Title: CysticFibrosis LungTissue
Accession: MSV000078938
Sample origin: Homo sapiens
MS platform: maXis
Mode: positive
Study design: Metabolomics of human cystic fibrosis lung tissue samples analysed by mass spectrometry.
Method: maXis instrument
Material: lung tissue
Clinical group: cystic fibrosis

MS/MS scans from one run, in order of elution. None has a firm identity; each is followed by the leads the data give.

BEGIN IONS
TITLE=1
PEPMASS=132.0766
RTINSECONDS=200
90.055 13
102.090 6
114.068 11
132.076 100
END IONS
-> Fragments: 114.068 C4H8N3O+, 90.055 C3H8NO2+. Likely formula C4H9N3O2 ([M+H]+, ion C4H10N3O2+). Estimated probability 0.78.
Candidates for C4H9N3O2 [M+H]+, with the chance of each: Creatine, CN(CC(=O)O)C(=N)N, p=0.44 | 3-Guanidinopropionic acid, NC(N)=NCCC(=O)O, p=0.11 | 2-carbamimidamidopropanoic acid, CC(NC(=N)N)C(=O)O, p=0.03 | not listed, p=0.42

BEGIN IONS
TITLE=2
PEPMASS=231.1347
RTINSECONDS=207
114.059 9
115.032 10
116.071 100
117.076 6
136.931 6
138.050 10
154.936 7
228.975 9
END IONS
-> Best ion formula, uncertain: C10H19N2O4+. Estimated probability 0.63.

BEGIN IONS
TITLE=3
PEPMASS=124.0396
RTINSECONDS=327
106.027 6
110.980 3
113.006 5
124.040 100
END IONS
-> Best ion formula, uncertain: C6H6NO2+.

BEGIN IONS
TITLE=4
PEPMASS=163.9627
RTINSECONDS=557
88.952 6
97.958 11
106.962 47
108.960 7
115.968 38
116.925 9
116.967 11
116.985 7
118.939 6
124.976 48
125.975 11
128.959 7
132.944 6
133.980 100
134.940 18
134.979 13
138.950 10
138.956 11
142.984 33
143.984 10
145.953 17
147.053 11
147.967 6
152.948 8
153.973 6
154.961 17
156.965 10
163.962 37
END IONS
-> Reads as inorganic or metal-containing ion. Estimated probability 0.80.

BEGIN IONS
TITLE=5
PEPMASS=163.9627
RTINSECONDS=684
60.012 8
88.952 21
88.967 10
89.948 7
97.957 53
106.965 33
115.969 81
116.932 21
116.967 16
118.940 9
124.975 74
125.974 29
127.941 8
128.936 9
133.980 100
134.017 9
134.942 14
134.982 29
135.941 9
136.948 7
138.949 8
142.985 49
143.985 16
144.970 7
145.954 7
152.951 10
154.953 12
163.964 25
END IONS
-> Reads as inorganic or metal-containing ion. Estimated probability 0.80.

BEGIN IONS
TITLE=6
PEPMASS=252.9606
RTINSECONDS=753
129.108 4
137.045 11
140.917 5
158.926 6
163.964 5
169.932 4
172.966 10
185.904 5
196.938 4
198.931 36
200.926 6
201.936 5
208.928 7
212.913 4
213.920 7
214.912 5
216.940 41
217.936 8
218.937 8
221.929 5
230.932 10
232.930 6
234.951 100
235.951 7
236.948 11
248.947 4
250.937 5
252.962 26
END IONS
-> Reads as inorganic or metal-containing ion. Estimated probability 0.80.

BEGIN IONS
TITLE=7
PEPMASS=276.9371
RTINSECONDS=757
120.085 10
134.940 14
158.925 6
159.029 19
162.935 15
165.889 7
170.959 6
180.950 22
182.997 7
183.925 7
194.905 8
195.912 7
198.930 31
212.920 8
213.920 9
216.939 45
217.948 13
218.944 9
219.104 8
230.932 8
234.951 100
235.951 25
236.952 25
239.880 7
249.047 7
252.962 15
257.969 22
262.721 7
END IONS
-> Reads as inorganic or metal-containing ion. Estimated probability 0.80.

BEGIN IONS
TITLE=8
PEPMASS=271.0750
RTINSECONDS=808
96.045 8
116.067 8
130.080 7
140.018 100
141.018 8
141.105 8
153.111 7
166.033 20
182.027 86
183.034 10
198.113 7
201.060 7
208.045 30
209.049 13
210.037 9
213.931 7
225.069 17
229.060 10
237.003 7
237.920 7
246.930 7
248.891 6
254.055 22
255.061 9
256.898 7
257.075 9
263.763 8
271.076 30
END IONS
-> Fragment formulas: 208.045 C10H10NO2S+, 182.027 C8H8NO2S+, 166.033 C8H8NOS+, 140.018 C6H6NOS+. Likely 3-(Cystein-S-yl)paracetamol, CC(=O)Nc1ccc(O)c(SCC(N)C(=O)O)c1 (C11H14N2O4S, [M+H]+). Likely class: Carboxylic acids and derivatives. Estimated probability 0.71.
Candidates for C11H14N2O4S [M+H]+, with the chance of each: 3-(Cystein-S-yl)paracetamol, CC(=O)Nc1ccc(O)c(SCC(N)C(=O)O)c1, p=0.71 | not listed, p=0.29
